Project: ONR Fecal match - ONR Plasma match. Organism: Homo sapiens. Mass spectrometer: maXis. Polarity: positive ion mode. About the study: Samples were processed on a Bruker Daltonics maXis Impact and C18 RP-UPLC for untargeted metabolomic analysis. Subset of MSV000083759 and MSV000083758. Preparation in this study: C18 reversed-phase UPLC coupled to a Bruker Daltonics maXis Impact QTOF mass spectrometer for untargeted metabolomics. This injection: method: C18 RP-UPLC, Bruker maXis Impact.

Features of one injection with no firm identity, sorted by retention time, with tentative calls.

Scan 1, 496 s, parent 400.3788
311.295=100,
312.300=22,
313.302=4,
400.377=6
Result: [M]+ of C24H50NO3; a weak lead is 2-hydroxyethyl-dimethyl-(2-octadecanoyloxyethyl)azanium, CCCCCCCCCCCCCCCCCC(=O)OCC[N+](C)(C)CCO or something close to it. Estimated probability 0.59.
Chance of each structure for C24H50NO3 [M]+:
- 59% 2-hydroxyethyl-dimethyl-(2-octadecanoyloxyethyl)azanium, CCCCCCCCCCCCCCCCCC(=O)OCC[N+](C)(C)CCO
- 41% none of these

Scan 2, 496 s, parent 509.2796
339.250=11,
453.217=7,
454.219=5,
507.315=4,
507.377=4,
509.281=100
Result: Best ion formula, uncertain: C29H43NaO4P+. This ion alone may not settle the call.

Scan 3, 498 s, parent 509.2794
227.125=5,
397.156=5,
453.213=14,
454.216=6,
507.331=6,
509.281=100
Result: Best ion formula, uncertain: C29H43NaO4P+. This ion alone may not settle the call.

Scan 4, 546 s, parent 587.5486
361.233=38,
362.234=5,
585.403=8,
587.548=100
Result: Ion formula C36H72N2NaO2+; adduct and structure open. This ion alone may not settle the call.

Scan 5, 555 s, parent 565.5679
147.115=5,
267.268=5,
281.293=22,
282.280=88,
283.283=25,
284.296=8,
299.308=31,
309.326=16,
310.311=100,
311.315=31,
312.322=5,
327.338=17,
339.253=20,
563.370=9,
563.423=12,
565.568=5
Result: Likely N-[2-(hexadecanoylamino)ethyl]octadecanamide, CCCCCCCCCCCCCCCCCC(=O)NCCNC(=O)CCCCCCCCCCCCCCC or a close isomer (C36H72N2O2, [M+H]+). Class: Fatty Acyls. This scan alone may not settle the call. Estimated probability 0.73.
Chance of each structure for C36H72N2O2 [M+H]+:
- 73% N-[2-(hexadecanoylamino)ethyl]octadecanamide, CCCCCCCCCCCCCCCCCC(=O)NCCNC(=O)CCCCCCCCCCCCCCC
- 27% none of these

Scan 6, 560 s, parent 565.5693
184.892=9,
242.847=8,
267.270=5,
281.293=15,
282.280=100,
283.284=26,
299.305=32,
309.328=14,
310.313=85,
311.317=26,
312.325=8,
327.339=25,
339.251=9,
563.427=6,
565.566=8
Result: Best ion formula, uncertain: C36H73N2O2+. The call may need more than this one scan.

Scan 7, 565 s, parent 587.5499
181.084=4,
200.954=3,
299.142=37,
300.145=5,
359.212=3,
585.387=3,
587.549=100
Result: Ion formula C36H72N2NaO2+; adduct and structure open. This ion alone may not settle the call.

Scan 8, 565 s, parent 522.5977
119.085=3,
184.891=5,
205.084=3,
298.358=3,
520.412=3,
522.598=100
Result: Best ion formula, uncertain: C36H76N+.
